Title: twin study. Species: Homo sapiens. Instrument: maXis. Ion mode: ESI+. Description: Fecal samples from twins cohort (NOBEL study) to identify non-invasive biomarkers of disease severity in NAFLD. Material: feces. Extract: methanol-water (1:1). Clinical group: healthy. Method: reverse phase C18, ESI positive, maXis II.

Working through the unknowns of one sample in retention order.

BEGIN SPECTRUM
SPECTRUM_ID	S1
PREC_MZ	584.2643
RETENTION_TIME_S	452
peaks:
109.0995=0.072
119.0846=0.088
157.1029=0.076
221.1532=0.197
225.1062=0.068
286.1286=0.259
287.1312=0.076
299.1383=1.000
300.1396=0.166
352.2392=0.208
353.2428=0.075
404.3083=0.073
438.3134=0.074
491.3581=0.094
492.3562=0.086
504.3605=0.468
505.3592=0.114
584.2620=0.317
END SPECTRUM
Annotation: Ion formula probably C30H39ClN5O5+. This scan alone may not settle the call.
Assigned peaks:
  119.0846 C9H11+
  221.1532 C14H21O2+
  286.1286 C14H16N5O2+
  584.2620 C30H39ClN5O5+ (precursor)

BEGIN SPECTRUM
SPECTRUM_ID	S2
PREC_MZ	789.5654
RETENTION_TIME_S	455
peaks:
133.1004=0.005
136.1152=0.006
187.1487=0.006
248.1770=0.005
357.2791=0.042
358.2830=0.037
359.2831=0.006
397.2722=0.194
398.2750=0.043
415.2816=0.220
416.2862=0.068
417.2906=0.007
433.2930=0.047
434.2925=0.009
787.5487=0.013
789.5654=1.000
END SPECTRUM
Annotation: [M+Na]+ of C48H78O7; probably CC(CCC(=O)O)C1CCC2C3C(O)CC4CC(OC(=O)CCC(C)C5CCC6C7CCC8CC(O)CCC8(C)C7CC(O)C56C)CCC4(C)C3CCC12C or a near isomer. Class: Steroids and steroid derivatives.
Structure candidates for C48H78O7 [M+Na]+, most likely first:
  CC(CCC(=O)O)C1CCC2C3C(O)CC4CC(OC(=O)CCC(C)C5CCC6C7CCC8CC(O)CCC8(C)C7CC(O)C56C)CCC4(C)C3CCC12C: 0.18
  CC(CCC(=O)OC1CCC2(C)C(CCC3C2CC(O)C2(C)C(C(C)CCC(=O)O)CCC32)C1)C1CCC2C3CCC4CC(O)CCC4(C)C3CC(O)C12C: 0.10
  CC(CCC(=O)OC1CCC2(C)C(C1)CC(O)C1C2CCC2(C)C(C(C)CCC(=O)O)CCC12)C1CCC2C3C(O)CC4CC(O)CCC4(C)C3CCC12C: 0.07
  CC(CCC(=O)OC1CC2CC(O)CCC2(C)C2CCC3(C)C(C(C)CCC(=O)O)CCC3C12)C1CCC2C3C(O)CC4CC(O)CCC4(C)C3CCC12C: 0.04
  CC(CCC(=O)OC1CCC2(C)C(CCC3C2CC(O)C2(C)C(C(C)CCC(=O)O)CCC32)C1)C1CCC2C3C(O)CC4CC(O)CCC4(C)C3CCC12C: 0.03
  not listed: 0.58
Assigned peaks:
  357.2791 C24H37O2+
  397.2722 C26H37O3+
  433.2930 C26H41O5+
  789.5654 C48H78NaO7+ (precursor)

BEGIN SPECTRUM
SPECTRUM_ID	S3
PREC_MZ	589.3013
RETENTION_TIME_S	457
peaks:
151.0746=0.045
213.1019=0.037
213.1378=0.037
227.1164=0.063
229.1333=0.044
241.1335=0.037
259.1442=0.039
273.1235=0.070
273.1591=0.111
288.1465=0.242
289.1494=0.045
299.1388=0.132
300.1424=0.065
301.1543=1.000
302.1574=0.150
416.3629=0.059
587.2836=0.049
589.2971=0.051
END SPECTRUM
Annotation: Likely formula C33H40N4O6 ([M+H]+, ion C33H41N4O6+).
Structure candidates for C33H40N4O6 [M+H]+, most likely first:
  CCC1=C(C)C(=Cc2[nH]c(Cc3[nH]c(C=C4NC(=O)C(CC)=C4C)c(C)c3CCC(=O)O)c(CCC(=O)O)c2C)NC1=O: 0.25
  CCC1=C(C)C(=Cc2[nH]c(Cc3[nH]c(C=C4NC(=O)C(C)=C4CC)c(C)c3CCC(=O)O)c(CCC(=O)O)c2C)NC1=O: 0.20
  CCC1=C(C)C(=O)N=C1Cc1[nH]c(Cc2[nH]c(CC3=NC(=O)C(C)=C3CC)c(C)c2CCC(=O)O)c(CCC(=O)O)c1C: 0.06
  CCC1=C(C)C(=O)NC1=Cc1[nH]c(Cc2[nH]c(CC3=NC(=O)C(C)=C3CC)c(CCC(=O)O)c2C)c(C)c1CCC(=O)O: 0.04
  not listed: 0.45
Assigned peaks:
  151.0746 C9H11O2+
  227.1164 C14H15N2O+
  229.1333 C14H17N2O+
  273.1235 C15H17N2O3+
  273.1591 C16H21N2O2+
  288.1465 C16H20N2O3+•
  299.1388 C17H19N2O3+
  301.1543 C17H21N2O3+
  589.2971 C33H41N4O6+ (precursor)

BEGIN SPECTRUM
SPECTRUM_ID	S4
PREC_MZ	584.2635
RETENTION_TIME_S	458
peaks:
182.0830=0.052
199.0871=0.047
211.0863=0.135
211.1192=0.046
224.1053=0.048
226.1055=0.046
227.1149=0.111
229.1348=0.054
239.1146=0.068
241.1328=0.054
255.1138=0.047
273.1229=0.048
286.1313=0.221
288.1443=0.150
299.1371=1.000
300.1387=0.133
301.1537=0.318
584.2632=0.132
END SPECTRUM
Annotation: Ion formula probably C30H39ClN5O5+. This scan alone may not settle the call.
Assigned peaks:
  199.0871 C11H16ClO+
  211.0863 C13H11N2O+
  211.1192 C8H20ClN2O2+
  224.1053 C15H14NO+
  226.1055 C6H17ClN5O2+
  227.1149 C8H20ClN2O3+
  229.1348 C13H22ClO+
  239.1146 C9H20ClN2O3+
  241.1328 C15H17N2O+
  255.1138 C14H20ClO2+
  286.1313 C13H21ClN3O2+
  288.1443 C14H18N5O2+
  299.1371 C17H19N2O3+
  301.1537 C17H21N2O3+
  584.2632 C30H39ClN5O5+ (precursor)

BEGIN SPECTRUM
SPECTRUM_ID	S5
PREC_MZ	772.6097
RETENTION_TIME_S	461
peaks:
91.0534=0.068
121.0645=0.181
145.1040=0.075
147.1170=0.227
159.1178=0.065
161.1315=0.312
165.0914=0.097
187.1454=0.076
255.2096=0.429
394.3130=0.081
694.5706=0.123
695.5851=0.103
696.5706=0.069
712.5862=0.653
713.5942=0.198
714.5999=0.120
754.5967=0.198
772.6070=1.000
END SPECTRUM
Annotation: Losses from the precursor: H2O to 754.5967, C2H4O2 to 712.5862. Fragments with one fitting formula: 161.1315 C12H17+, 121.0645 C8H9O+, 91.0534 C7H7+. No formula scored well. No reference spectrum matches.

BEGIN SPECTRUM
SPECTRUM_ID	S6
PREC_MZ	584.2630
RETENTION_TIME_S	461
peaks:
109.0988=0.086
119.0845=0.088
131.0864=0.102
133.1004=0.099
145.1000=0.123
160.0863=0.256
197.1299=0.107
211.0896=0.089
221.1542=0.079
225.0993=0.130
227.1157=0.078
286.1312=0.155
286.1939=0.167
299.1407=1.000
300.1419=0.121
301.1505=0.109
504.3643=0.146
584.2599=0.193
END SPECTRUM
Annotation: Fragments with one fitting formula: 160.0863 C9H10N3+, 145.1000 C11H13+, 133.1004 C10H13+, 119.0845 C9H11+. No formula scored well. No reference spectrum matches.

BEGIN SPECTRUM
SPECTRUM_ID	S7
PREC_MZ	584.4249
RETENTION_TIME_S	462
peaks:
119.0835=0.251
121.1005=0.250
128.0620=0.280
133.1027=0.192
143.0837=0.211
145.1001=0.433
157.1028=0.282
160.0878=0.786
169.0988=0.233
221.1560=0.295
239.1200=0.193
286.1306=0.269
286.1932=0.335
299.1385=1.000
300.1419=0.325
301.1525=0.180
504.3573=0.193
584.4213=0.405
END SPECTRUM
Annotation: Fragments with one fitting formula: 145.1001 C11H13+, 121.1005 C9H13+. No formula scored well. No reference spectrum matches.

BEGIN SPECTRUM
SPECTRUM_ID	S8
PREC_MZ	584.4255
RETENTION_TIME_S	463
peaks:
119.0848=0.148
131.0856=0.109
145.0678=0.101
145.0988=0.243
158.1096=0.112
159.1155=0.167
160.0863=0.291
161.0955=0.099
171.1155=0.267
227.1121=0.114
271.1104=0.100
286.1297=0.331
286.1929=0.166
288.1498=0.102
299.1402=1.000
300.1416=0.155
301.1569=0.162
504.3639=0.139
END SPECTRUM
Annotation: Fragments with one fitting formula: 171.1155 C13H15+, 160.0863 C9H10N3+, 159.1155 C12H15+, 131.0856 C10H11+, 119.0848 C9H11+. No formula scored well. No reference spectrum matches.

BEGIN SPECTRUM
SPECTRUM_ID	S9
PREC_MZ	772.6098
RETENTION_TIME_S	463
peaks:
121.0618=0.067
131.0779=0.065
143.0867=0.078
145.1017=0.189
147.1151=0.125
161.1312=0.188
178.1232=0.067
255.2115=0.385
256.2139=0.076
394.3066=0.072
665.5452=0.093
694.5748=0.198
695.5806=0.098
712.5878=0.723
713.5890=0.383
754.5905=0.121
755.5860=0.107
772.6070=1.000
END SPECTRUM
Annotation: Losses from the precursor: C2H4O2 to 712.5878. Fragments with one fitting formula: 161.1312 C12H17+. No formula scored well. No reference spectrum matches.

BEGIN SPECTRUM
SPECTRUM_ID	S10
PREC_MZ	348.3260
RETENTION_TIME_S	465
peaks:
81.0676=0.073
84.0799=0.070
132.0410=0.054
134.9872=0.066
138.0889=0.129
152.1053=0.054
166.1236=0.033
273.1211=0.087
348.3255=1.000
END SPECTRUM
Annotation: Composition C23H42NO+; not identified further.

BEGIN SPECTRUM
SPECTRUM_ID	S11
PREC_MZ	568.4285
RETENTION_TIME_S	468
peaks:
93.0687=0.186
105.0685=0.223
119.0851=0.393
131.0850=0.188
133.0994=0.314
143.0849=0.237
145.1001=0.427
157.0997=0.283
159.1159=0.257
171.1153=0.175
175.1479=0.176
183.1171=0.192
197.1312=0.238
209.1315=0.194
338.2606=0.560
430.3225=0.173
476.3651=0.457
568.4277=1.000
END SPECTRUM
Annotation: Fragments with one fitting formula: 159.1159 C12H15+, 145.1001 C11H13+, 143.0849 C11H11+, 131.0850 C10H11+, 119.0851 C9H11+. No formula scored well. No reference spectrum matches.

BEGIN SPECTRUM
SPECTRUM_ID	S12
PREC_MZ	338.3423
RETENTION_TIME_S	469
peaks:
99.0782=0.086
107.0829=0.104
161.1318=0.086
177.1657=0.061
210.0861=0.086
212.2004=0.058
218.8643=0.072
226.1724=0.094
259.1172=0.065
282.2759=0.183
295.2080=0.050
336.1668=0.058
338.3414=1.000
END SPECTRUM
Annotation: Composition C22H44NO+; not identified further. This scan alone may not settle the call.

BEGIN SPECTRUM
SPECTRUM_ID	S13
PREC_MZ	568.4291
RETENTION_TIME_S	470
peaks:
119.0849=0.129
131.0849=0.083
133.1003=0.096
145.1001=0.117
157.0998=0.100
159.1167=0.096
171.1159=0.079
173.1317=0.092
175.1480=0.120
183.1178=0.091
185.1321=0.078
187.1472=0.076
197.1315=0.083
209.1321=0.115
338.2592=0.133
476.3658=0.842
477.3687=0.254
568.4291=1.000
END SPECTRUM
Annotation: Fragments with one fitting formula: 173.1317 C13H17+, 171.1159 C13H15+, 159.1167 C12H15+, 145.1001 C11H13+, 133.1003 C10H13+, 131.0849 C10H11+, 119.0849 C9H11+. No formula scored well. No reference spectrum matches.

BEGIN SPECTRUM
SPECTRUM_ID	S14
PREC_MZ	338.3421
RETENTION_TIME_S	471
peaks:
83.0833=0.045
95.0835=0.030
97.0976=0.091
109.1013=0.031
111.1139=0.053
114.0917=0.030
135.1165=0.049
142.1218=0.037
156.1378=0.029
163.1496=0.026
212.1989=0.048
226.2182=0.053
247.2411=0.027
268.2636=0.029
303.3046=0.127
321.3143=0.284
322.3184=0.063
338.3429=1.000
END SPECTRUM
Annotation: Losses from the precursor: NH3 to 321.3143, H2O + NH3 to 303.3046. Fragments with one fitting formula: 156.1378 C9H18NO+, 135.1165 C10H15+, 109.1013 C8H13+. No formula scored well. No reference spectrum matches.

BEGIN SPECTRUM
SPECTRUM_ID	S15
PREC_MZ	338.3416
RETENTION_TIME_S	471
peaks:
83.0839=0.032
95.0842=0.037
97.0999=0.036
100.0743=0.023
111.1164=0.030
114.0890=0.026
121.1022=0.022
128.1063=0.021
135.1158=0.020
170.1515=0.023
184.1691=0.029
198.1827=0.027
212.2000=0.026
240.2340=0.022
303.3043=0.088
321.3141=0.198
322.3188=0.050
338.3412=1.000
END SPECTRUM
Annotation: Probably FA 22:1 amide, C22H43NO, as [M+H]+. This scan alone may not settle the call.
Assigned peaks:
  95.0842 C7H11+
  97.0999 C7H13+
  111.1164 C8H15+
  128.1063 C7H14NO+
  135.1158 C10H15+
  184.1691 C11H22NO+
  212.2000 C13H26NO+
  303.3043 C22H39+ (H2O + NH3 lost)
  321.3141 C22H41O+ (NH3 lost)
  338.3412 C22H44NO+ (precursor)

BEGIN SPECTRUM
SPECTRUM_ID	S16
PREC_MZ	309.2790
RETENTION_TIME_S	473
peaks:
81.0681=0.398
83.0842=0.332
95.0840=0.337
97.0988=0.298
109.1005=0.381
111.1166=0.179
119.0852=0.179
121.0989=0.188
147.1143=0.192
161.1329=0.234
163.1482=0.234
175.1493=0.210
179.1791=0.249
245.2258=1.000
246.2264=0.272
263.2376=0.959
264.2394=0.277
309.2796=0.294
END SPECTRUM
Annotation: Composition C20H37O2+; not identified further. This scan alone may not settle the call.

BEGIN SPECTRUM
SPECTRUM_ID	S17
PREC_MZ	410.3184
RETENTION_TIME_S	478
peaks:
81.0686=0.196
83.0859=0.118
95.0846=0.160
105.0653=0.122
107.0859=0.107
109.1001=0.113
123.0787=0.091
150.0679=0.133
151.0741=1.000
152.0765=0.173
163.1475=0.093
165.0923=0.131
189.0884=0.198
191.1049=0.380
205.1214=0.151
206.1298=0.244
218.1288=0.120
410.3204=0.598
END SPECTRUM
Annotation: Fragments with one fitting formula: 163.1475 C12H19+, 109.1001 C8H13+, 105.0653 C3H9N2O2+, 95.0846 C7H11+, 83.0859 C6H11+. No formula scored well. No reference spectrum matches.

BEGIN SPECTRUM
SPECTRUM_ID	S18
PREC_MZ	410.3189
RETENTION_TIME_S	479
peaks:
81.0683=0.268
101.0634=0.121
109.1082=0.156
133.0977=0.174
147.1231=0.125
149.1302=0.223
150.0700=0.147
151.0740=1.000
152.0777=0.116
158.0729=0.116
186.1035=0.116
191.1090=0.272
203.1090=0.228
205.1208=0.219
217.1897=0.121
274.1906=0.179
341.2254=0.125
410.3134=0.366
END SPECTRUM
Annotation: Fragments with one fitting formula: 147.1231 C5H15N4O+. No formula scored well. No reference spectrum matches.

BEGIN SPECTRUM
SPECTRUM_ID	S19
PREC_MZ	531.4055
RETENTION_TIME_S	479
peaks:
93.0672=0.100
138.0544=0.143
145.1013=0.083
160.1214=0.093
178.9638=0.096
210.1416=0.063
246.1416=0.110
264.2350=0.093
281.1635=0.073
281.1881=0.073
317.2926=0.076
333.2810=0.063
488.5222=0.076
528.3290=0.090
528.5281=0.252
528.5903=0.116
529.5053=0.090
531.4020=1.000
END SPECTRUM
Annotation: Fragments with one fitting formula: 145.1013 C11H13+, 138.0544 C7H8NO2+. No formula scored well. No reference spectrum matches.

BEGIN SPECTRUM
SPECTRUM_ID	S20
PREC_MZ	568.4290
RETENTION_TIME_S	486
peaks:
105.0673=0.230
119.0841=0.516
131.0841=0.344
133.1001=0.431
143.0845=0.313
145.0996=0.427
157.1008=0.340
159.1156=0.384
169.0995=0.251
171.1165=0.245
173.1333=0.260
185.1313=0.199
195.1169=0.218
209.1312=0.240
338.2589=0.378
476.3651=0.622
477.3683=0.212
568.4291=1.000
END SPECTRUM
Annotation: Fragments with one fitting formula: 171.1165 C13H15+, 159.1156 C12H15+, 157.1008 C12H13+, 143.0845 C11H11+, 133.1001 C10H13+. No formula scored well. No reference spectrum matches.

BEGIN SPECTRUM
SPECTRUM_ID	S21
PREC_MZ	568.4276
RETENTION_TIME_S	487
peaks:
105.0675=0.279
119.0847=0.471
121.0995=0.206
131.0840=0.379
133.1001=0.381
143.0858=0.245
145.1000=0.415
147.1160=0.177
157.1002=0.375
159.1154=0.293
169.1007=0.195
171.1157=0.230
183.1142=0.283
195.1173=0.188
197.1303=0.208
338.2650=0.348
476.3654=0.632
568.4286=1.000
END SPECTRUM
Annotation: Fragments with one fitting formula: 171.1157 C13H15+, 169.1007 C13H13+, 157.1002 C12H13+, 147.1160 C11H15+, 145.1000 C11H13+, 133.1001 C10H13+, 119.0847 C9H11+. No formula scored well. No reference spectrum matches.

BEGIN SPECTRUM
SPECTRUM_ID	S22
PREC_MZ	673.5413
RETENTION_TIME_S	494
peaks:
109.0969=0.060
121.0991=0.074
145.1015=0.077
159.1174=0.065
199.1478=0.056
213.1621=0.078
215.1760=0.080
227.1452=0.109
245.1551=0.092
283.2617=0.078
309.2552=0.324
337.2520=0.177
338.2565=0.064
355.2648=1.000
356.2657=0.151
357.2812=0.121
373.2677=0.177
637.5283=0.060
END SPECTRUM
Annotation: Ion formula probably C42H73O6+. This scan alone may not settle the call.

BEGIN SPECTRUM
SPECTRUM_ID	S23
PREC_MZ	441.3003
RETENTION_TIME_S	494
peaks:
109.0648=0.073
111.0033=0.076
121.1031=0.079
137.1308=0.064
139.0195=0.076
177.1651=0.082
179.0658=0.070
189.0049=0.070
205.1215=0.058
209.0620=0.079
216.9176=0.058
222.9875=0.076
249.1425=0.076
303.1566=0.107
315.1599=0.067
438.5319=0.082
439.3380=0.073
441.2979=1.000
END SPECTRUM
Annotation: Ion formula probably C28H41O4+.

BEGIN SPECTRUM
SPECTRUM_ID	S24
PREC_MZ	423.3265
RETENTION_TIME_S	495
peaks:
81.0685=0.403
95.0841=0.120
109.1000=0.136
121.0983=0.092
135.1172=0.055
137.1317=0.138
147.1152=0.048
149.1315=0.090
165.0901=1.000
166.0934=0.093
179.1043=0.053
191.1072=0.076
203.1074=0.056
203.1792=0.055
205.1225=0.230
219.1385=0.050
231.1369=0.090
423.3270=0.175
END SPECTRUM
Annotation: Composition C29H43O2+; not identified further. This scan alone may not settle the call.
Structure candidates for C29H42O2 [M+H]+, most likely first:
  CC(C)=CCCC(C)=CC=CC(C)=CCCC1(C)CCc2c(C)c(O)c(C)c(C)c2O1: 0.12
  not listed: 0.88
Assigned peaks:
  109.1000 C8H13+
  135.1172 C10H15+
  137.1317 C10H17+
  149.1315 C11H17+
  165.0901 C10H13O2+
  203.1792 C15H23+
  205.1225 C13H17O2+
  231.1369 C15H19O2+
  423.3270 C29H43O2+ (precursor)

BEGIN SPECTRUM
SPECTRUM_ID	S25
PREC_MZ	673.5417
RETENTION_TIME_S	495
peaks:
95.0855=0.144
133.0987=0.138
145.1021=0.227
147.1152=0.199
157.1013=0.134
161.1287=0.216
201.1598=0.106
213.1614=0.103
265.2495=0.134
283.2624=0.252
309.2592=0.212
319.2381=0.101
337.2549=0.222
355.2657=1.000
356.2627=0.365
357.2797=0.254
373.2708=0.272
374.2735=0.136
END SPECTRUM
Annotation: Composition C42H73O6+; not identified further. This scan alone may not settle the call.
